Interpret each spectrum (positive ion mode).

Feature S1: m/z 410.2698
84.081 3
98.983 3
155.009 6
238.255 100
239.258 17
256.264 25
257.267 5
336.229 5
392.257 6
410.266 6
The ion is C19H41NO6P+. RT 6.0 min.

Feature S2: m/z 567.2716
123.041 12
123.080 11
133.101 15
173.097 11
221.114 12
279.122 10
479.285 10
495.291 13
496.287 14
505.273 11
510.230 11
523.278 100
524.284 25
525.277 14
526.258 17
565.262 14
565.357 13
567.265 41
Mass differences fit CO2 to 523.278. By mass alone: 133.101 C10H13+. RT 6.7 min.

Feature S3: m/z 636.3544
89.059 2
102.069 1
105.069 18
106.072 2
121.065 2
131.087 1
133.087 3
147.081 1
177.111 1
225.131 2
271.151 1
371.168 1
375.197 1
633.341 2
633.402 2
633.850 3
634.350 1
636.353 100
By mass alone: 121.065 C8H9O+, 105.069 C8H9+, 89.059 C4H9O2+. RT 6.8 min.

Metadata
Species: Ceratotherium simum simum
Instrument: maXis
Preparation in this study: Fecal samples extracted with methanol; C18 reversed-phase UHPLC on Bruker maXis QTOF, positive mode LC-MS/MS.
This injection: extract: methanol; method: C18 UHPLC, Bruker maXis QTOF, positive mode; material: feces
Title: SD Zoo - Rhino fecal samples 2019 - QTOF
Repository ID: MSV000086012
